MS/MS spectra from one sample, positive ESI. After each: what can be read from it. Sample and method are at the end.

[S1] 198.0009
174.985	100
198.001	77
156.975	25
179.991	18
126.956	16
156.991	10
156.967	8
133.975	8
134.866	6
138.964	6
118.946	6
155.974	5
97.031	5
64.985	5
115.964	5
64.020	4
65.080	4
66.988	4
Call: Likely inorganic or metal-containing ion. Elutes at 5.5 min.

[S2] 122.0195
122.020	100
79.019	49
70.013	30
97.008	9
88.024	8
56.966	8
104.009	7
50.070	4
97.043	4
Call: Mass differences fit H2O to 104.009. Formula: undetermined. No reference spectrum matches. Elutes at 5.5 min.

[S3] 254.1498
139.087	100	C7H11N2O+
254.150	22	C12H20N3O3+ (precursor)
111.092	11	C6H11N2+
113.964	9
70.066	5	C4H8N+
87.097	5
196.843	5
89.982	4
Call: Tentative composition C12H20N3O3+. Elutes at 5.6 min.

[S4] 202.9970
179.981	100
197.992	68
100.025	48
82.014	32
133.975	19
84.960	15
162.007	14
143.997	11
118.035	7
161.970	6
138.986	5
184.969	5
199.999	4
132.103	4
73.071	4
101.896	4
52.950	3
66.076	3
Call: Likely magnesium adduct ion: MgC4H7N2O4S+. Elutes at 5.6 min.

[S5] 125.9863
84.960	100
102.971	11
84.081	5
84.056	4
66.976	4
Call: Likely inorganic or metal-containing ion. Elutes at 5.7 min.

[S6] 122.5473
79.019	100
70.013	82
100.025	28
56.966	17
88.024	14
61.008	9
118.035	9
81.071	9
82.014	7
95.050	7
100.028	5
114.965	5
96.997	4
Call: Formula: undetermined. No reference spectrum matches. Elutes at 5.7 min.

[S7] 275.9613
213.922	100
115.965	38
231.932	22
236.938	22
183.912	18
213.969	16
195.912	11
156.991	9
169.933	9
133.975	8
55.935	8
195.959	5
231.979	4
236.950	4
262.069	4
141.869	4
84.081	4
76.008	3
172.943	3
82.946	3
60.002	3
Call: Likely inorganic or metal-containing ion. Elutes at 5.8 min.

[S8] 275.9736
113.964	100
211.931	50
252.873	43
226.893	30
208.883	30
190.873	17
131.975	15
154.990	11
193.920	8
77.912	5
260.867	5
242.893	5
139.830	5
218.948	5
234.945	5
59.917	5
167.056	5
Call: Likely inorganic or metal-containing ion. Elutes at 5.8 min.

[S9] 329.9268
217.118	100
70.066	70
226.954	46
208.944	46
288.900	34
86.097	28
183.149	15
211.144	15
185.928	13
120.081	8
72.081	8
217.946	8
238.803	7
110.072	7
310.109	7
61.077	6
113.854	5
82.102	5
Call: Low-mass fragments fit 120.081 C8H10N+, 110.072 C5H8N3+, 86.097 C5H12N+, 72.081 C4H10N+, 70.066 C4H8N+. Possible markers: 86.097 (leucine or isoleucine immonium), 70.066 (proline immonium). Formula: undetermined. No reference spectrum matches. Elutes at 5.9 min.

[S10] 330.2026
217.118	100	C9H17N2O4+
70.066	50	C4H8N+
226.955	31
208.944	29
330.202	27	C15H28N3O5+ (precursor)
86.097	17	C5H12N+
183.149	15	C10H19N2O+
211.144	14	C11H19N2O2+
288.900	14
199.108	9	C9H15N2O3+
185.928	8
203.939	8
175.120	5
158.975	4
224.761	4
Call: [M+H]+ of C15H27N3O5; a weak lead is Ile-Pro-Thr, CCC(C)C(N)C(=O)N1CCCC1C(=O)NC(C(=O)O)C(C)O or something close to it. Class: Carboxylic acids and derivatives. Elutes at 5.9 min.
Possible structures for C15H27N3O5 [M+H]+ (probability): 48% Ile-Pro-Thr, CCC(C)C(N)C(=O)N1CCCC1C(=O)NC(C(=O)O)C(C)O; 12% Leu-Pro-Thr, CC(C)CC(N)C(=O)N1CCCC1C(=O)NC(C(=O)O)C(C)O; 40% something else

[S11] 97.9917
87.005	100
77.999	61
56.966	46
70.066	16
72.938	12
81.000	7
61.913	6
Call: Likely magnesium adduct ion: MgC2H4NS+. Elutes at 5.9 min.

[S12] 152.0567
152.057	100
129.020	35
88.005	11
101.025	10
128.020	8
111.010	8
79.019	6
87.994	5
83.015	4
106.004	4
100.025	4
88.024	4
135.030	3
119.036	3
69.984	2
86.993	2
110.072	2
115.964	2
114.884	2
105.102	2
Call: Ion formula C5H6N5O+; adduct and structure open. Elutes at 6.0 min.

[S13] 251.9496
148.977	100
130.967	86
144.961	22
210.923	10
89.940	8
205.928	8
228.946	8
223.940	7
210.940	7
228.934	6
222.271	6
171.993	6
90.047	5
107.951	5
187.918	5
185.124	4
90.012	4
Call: Likely inorganic or metal-containing ion. Elutes at 6.0 min.

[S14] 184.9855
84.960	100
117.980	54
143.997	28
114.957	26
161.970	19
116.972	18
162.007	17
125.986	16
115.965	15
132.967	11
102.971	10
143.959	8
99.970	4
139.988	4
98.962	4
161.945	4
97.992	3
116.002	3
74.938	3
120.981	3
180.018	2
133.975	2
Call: Likely inorganic or metal-containing ion. Elutes at 6.0 min.

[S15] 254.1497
139.087	100	C7H11N2O+
237.062	56
254.150	20	C12H20N3O3+ (precursor)
70.066	8	C4H8N+
191.057	7
111.092	5	C6H11N2+
120.081	3
132.983	3
174.012	2
213.923	2
105.882	2
Call: Tentative composition C12H20N3O3+. Elutes at 6.1 min.

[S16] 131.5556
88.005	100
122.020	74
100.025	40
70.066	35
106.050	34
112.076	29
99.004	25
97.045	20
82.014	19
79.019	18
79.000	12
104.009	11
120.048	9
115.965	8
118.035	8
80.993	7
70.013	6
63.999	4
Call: Formula: undetermined. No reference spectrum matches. Elutes at 6.2 min.

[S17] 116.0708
70.066	100	C4H8N+ pyrrolinium (proline/pyrrolidine immonium)
116.071	44	C5H10NO2+ (precursor)
74.938	22
93.037	14
93.055	11
75.027	11
92.949	10
75.044	8	C3H7O2+ loss of C2H3N
98.096	7
59.920	6
Call: [M+H]+ of C5H9NO2, probably Proline, O=C(O)C1CCCN1. Elutes at 6.3 min.
Possible structures for C5H9NO2 [M+H]+ (probability): 77% Proline, O=C(O)C1CCCN1; 23% something else

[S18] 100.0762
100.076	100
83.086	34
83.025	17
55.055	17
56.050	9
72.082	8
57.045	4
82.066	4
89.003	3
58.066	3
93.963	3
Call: Mass differences fit H2O to 82.066, CO to 72.082, CH3NO to 55.055. Low-mass fragments fit 82.066 C5H8N+, 72.082 C4H10N+, 58.066 C3H8N+, 57.045 C2H5N2+, 56.050 C3H6N+, 55.055 C4H7+. Formula: undetermined. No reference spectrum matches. Elutes at 6.5 min.

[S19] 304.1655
205.097	100	C11H13N2O2+ loss of C5H9NO
188.071	94	C11H10NO2+
72.081	85	C4H10N+
208.883	52
226.893	40
304.166	37	C16H22N3O3+ (precursor)
280.867	30
190.873	11
159.092	9	C10H11N2+
146.060	7	C9H8NO+
139.087	7	C7H11N2O+
50.023	6
70.066	6	C4H8N+
127.087	6	C6H11N2O+
97.050	6
113.996	5
252.156	5
287.140	5	C16H19N2O3+ loss of NH3
262.860	5
171.883	5
184.078	5
53.990	4
Call: [M+H]+ of C16H21N3O3; probably Val-trp, CC(C)C(N)C(=O)NC(Cc1c[nH]c2ccccc12)C(=O)O or a near isomer. Class: Carboxylic acids and derivatives. Elutes at 6.6 min.
Possible structures for C16H21N3O3 [M+H]+ (probability): 83% Val-trp, CC(C)C(N)C(=O)NC(Cc1c[nH]c2ccccc12)C(=O)O; 17% something else

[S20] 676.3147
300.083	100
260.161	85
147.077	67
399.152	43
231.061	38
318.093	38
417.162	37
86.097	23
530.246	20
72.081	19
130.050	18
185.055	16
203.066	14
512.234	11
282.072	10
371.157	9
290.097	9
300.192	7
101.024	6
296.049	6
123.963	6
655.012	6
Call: Low-mass fragments fit 147.077 C5H11N2O3+, 130.050 C5H8NO3+, 101.024 C4H5O3+, 86.097 C5H12N+, 72.081 C4H10N+. Possible markers: 86.097 (leucine or isoleucine immonium). Formula: undetermined. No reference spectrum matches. Elutes at 6.6 min.

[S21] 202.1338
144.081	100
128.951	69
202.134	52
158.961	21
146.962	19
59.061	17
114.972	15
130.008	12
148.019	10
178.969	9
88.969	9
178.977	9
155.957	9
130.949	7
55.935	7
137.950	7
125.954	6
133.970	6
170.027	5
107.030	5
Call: Low-mass fragments fit 144.081 C10H10N+, 59.061 C2H7N2+. Formula: undetermined. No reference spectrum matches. Elutes at 6.6 min.

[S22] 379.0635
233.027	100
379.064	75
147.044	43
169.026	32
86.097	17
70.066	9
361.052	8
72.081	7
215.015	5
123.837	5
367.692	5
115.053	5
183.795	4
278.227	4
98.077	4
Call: Low-mass fragments fit 86.097 C5H12N+, 72.081 C4H10N+, 70.066 C4H8N+. Possible markers: 86.097 (leucine or isoleucine immonium). Formula: undetermined. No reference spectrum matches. Elutes at 6.6 min.

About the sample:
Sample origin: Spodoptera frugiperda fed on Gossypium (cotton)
Instrument: Q Exactive
Preparation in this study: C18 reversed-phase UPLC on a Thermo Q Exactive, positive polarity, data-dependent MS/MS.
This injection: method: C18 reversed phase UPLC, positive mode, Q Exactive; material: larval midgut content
Project: Massive Cotton pos gutcontent faeces
MassIVE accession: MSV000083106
